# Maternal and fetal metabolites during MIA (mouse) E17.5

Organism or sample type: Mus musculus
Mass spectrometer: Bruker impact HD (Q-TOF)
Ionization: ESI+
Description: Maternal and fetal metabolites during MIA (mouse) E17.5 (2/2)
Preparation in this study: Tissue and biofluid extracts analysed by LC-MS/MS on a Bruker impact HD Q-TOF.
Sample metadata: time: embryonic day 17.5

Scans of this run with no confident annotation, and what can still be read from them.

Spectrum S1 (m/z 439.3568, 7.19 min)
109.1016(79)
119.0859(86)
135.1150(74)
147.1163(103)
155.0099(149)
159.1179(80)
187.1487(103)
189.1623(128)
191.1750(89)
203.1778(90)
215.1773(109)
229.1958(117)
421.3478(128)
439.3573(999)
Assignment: The ion is C30H47O2+.

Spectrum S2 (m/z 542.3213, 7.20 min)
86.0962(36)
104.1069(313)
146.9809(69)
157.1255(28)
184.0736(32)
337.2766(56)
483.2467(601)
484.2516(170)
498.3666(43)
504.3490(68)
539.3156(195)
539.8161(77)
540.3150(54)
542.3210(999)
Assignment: C26H50NNaO7P+; most likely C26H50NO7P as [M+Na]+. No structure assigned. Class: Glycerophospholipids.
Peak formulas, by exact mass: m/z 86.0962 C5H12N+; m/z 104.1069 C5H14NO+; m/z 146.9809 C2H5NaO4P+; m/z 483.2467 C23H41NaO7P+ loss of C3H9N; m/z 542.3210 C26H50NNaO7P+ (precursor)

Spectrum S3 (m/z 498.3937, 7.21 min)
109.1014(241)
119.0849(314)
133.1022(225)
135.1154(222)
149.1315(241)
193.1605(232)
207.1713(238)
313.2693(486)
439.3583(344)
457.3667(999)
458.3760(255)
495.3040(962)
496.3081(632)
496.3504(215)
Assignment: Tentative composition C32H52NO3+.

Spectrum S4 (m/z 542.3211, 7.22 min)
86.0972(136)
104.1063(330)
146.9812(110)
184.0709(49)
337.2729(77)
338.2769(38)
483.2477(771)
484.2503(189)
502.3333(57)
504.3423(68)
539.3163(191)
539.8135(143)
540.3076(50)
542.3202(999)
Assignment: C26H50NNaO7P+; most likely C26H50NO7P as [M+Na]+. No structure assigned. A better scan would help confirm this.
Peak formulas, by exact mass: m/z 104.1063 C5H14NO+; m/z 146.9812 C2H5NaO4P+; m/z 337.2729 C21H37O3+; m/z 483.2477 C23H41NaO7P+ loss of C3H9N; m/z 542.3202 C26H50NNaO7P+ (precursor)

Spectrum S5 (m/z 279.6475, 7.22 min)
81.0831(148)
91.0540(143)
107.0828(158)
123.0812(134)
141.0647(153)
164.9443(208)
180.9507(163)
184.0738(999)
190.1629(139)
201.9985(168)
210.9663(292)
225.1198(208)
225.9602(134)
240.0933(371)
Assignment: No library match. Formula: undetermined.

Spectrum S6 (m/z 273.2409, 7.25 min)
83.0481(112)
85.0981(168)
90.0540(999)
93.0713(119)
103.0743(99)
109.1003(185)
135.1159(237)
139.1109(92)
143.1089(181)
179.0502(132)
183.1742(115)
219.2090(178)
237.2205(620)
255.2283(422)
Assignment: Tentative composition C16H33O3+. This ion alone may not settle the call.

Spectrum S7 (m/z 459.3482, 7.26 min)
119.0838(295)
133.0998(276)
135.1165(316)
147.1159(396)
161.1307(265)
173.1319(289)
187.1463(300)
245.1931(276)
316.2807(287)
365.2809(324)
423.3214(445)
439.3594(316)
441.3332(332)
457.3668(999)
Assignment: The ion is C29H47O4+. A better scan would help confirm this. Some main peaks are unassigned, so the spectrum may be mixed.

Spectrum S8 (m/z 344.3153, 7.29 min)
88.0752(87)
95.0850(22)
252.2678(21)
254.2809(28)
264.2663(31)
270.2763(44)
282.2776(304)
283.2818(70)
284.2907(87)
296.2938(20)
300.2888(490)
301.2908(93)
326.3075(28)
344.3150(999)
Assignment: C20H42NO3+; most likely C20H41NO3 as [M+H]+. No structure assigned.
Peak formulas, by exact mass: m/z 88.0752 C4H10NO+; m/z 95.0850 C7H11+; m/z 252.2678 C17H34N+ loss of C3H8O3; m/z 264.2663 C18H34N+ loss of C2H8O3; m/z 282.2776 C18H36NO+ loss of C2H6O2; m/z 296.2938 C19H38NO+ loss of CH4O2; m/z 300.2888 C18H38NO2+ loss of C2H4O; m/z 344.3150 C20H42NO3+ (precursor)
Possible structures for C20H41NO3 [M+H]+ (probability): 4-(hydroxymethyl)-2-methyl-6-tetradecyl-1,3-oxazinan-5-ol, CCCCCCCCCCCCCCC1OC(C)NC(CO)C1O (0.10); other (0.90)

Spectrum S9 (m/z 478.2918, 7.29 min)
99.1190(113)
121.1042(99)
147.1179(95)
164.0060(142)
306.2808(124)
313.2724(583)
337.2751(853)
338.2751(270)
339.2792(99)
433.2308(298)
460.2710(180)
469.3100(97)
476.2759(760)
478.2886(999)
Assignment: Tentative composition C23H45NO7P+.

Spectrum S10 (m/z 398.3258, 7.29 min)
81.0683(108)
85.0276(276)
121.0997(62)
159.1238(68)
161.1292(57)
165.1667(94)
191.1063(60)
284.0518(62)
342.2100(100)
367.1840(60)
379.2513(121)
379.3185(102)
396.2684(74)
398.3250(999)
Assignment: Tentative composition C23H44NO4+.

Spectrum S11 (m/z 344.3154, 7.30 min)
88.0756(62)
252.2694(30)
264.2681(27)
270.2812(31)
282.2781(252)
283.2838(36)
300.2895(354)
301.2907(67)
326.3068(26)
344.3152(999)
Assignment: C20H42NO3+; most likely C20H41NO3 as [M+H]+. No structure assigned.
Peak formulas, by exact mass: m/z 88.0756 C4H10NO+; m/z 264.2681 C18H34N+ loss of C2H8O3; m/z 282.2781 C18H36NO+ loss of C2H6O2; m/z 300.2895 C18H38NO2+ loss of C2H4O; m/z 344.3152 C20H42NO3+ (precursor)
Possible structures for C20H41NO3 [M+H]+ (probability): 4-(hydroxymethyl)-2-methyl-6-tetradecyl-1,3-oxazinan-5-ol, CCCCCCCCCCCCCCC1OC(C)NC(CO)C1O (0.10); other (0.90)

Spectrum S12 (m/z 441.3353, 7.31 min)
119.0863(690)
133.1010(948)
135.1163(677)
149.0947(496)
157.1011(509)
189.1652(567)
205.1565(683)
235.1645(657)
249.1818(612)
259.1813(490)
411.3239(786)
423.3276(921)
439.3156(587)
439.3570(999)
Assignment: The ion is C29H45O3+.

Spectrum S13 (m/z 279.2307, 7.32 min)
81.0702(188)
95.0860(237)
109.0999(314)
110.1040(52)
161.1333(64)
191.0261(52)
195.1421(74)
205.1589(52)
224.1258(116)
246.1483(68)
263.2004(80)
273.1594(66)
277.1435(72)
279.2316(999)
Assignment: C18H31O2+; most likely C18H30O2 as [M+H]+. No structure assigned.

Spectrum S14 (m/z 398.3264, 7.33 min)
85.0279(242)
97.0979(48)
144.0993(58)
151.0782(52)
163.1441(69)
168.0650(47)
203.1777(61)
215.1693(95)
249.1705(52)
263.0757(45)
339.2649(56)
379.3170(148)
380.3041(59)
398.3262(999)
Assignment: Tentative composition C23H44NO4+.

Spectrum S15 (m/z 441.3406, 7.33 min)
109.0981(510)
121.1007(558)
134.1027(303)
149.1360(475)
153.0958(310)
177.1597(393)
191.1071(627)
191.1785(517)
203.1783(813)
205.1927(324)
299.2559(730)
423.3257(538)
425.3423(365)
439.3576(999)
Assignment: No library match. Formula: undetermined. Fragments with one fitting formula: 121.1007 C9H13+.
